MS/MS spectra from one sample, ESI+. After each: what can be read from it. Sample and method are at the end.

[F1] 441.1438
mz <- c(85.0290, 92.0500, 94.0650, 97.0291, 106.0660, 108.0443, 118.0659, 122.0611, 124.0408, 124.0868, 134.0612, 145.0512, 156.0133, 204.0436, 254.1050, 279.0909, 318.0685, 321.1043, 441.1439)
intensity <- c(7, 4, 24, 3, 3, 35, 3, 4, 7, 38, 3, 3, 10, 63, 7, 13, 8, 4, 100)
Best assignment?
[M+H]+ of C18H24N4O7S, probably Cc1cc(C)nc(NS(=O)(=O)c2ccc(NC3OC(CO)C(O)C(O)C3O)cc2)n1. Class: Benzene and substituted derivatives. tR 1.0 min.
Fragment ions: m/z 85.0290 C4H5O2+; m/z 92.0500 C6H6N+; m/z 94.0650 C6H8N+; m/z 97.0291 C5H5O2+; m/z 106.0660 C7H8N+; m/z 108.0443 C6H6NO+; m/z 118.0659 C8H8N+; m/z 122.0611 C7H8NO+; m/z 124.0868 C6H10N3+ (piece *Nc1nc(C)cc(C)n1); m/z 145.0512 C7H5N4+; m/z 156.0133 C2H6NO7+; m/z 254.1050 C9H20NO5S+; m/z 279.0909 C12H15N4O2S+ (piece *Nc1ccc(S(=O)(=O)Nc2nc(C)cc(C)n2)cc1); m/z 318.0685 C15H14N2O4S+•; m/z 441.1439 precursor
Structure candidates for C18H24N4O7S [M+H]+, most likely first: Cc1cc(C)nc(NS(=O)(=O)c2ccc(NC3OC(CO)C(O)C(O)C3O)cc2)n1 (0.73); other (0.27)

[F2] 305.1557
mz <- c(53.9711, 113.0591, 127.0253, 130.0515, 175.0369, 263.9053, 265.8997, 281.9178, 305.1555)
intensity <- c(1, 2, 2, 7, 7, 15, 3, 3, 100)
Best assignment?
Composition C12H26NaO7+; not identified further. Another ion of the same compound would help confirm this. tR 1.0 min.

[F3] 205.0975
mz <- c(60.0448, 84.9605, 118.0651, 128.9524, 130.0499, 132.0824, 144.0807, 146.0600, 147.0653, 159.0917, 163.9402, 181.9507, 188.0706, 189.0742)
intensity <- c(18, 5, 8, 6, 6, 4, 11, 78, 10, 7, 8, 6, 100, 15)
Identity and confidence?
[M+H]+ of C11H12N2O2, probably Tryptophan, NC(Cc1c[nH]c2ccccc12)C(=O)O. Class: Indoles and derivatives. tR 1.0 min.
Fragment ions: m/z 60.0448 C2H6NO+; m/z 118.0651 C8H8N+ (piece *c1c[nH]c2ccccc12); m/z 144.0807 C10H10N+ loss of CH3NO2; m/z 146.0600 C9H8NO+ loss of C2H5NO; m/z 159.0917 C10H11N2+ tryptophan immonium; m/z 188.0706 C11H10NO2+ loss of NH3
Structure candidates for C11H12N2O2 [M+H]+, most likely first: Tryptophan, NC(Cc1c[nH]c2ccccc12)C(=O)O (0.82); other (0.18)

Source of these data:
Source: Homo sapiens
Acquired on: Q Exactive
Preparation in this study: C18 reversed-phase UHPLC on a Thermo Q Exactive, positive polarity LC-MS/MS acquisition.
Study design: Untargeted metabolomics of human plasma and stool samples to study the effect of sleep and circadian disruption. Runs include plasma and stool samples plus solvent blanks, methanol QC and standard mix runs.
Material: blood plasma
Method: C18 RP-UHPLC, positive mode, Q Exactive
Study: ONR HumanStudy
